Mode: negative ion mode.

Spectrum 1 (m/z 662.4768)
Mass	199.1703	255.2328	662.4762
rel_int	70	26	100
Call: Ion C35H69NO8P-, likely [M-H]- of C35H70NO8P; structure open. Class: Glycerophospholipids. (p = 0.99).
Fragment ions: 199.1703 C12H23O2-; 255.2328 C16H31O2-; 662.4762 precursor

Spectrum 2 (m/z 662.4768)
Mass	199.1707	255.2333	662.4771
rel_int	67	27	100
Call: Ion C35H69NO8P-, likely [M-H]- of C35H70NO8P; structure open. Class: Glycerophospholipids. (p = 0.99).
Fragment ions: 199.1707 C12H23O2-; 255.2333 C16H31O2-; 662.4771 precursor

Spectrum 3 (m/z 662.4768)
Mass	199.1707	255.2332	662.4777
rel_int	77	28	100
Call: Ion C35H69NO8P-, likely [M-H]- of C35H70NO8P; structure open. Class: Glycerophospholipids. (p = 0.99).
Fragment ions: 199.1707 C12H23O2-; 255.2332 C16H31O2-; 662.4777 precursor

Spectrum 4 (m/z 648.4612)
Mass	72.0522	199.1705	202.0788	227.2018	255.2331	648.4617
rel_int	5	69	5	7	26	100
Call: Ion C34H67NO8P-, likely [M-H]- of C34H68NO8P; structure open. Class: Glycerophospholipids. (p = 0.85).
Fragment ions: 199.1705 C12H23O2-; 227.2018 C14H27O2-; 255.2331 C16H31O2-; 648.4617 precursor

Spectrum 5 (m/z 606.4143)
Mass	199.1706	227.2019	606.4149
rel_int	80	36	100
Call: Likely the lipid PE 26:0 (C31H62NO8P, [M-H]-). (p = 0.84).
Fragment ions: 199.1706 C12H23O2-; 227.2019 C14H27O2-; 606.4149 precursor

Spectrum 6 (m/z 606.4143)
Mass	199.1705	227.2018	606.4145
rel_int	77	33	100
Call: Likely the lipid PE 26:0 (C31H62NO8P, [M-H]-). (p = 0.84).
Fragment ions: 199.1705 C12H23O2-; 227.2018 C14H27O2-; 606.4145 precursor

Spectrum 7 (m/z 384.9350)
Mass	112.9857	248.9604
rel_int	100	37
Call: Likely salt cluster ion: C6O6F9Na2-. (p = 0.96).

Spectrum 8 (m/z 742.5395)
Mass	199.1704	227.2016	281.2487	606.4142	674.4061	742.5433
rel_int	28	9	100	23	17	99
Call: Ion C41H77NO8P-, likely [M-H]- of C41H78NO8P; structure open. Class: Glycerophospholipids. (p = 0.90).
Fragment ions: 199.1704 C12H23O2-; 227.2016 C14H27O2-; 281.2487 C18H33O2-; 606.4142 C31H61NO8P-; 742.5433 precursor
Ranked candidates for C41H78NO8P [M-H]-: 0.12 CCCCCCCCC=CCCCCCCC=COCC(COP(=O)(O)OCCNC(=O)CCCCC)OC(=O)CCCCCCCCCCC; 0.88 other

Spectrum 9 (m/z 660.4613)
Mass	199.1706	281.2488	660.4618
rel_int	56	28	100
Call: Ion C35H67NO8P-, likely [M-H]- of C35H68NO8P; structure open. Class: Glycerophospholipids. (p = 0.99).
Fragment ions: 199.1706 C12H23O2-; 281.2488 C18H33O2-; 660.4618 precursor

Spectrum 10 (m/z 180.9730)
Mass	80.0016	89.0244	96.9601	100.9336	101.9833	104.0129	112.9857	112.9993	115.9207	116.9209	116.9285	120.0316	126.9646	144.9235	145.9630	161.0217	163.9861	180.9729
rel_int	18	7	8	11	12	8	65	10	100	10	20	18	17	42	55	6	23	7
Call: Best ion formula, uncertain: C3HF3NaO4-. Another ion of the same compound would help confirm this. Much of the strong signal is not assigned to this ion.

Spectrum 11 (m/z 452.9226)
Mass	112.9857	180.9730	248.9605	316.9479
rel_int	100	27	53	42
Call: Reads as inorganic or metal-containing ion. (p = 0.80).

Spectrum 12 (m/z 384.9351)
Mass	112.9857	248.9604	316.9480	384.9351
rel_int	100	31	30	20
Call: Likely salt cluster ion: C6O6F9Na2-. (p = 0.96).

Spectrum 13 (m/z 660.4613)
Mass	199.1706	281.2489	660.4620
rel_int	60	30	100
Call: Ion C35H67NO8P-, likely [M-H]- of C35H68NO8P; structure open. Class: Glycerophospholipids. (p = 0.99).
Fragment ions: 199.1706 C12H23O2-; 281.2489 C18H33O2-; 660.4620 precursor

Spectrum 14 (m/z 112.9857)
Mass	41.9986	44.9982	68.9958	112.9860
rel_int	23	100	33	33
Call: Best ion formula, uncertain: C2F3O2-. This scan alone may not settle the call.

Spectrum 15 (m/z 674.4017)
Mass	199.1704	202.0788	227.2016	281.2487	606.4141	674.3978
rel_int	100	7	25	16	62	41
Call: Likely the lipid PE 26:0 (C31H62NO8P, [M-H+HCOONa]-). Another ion of the same compound would help confirm this. (p = 0.77).
Fragment ions: 199.1704 C12H23O2-; 227.2016 C14H27O2-; 281.2487 C18H33O2-; 606.4141 C31H61NO8P- loss of CHNaO2; 674.3978 precursor
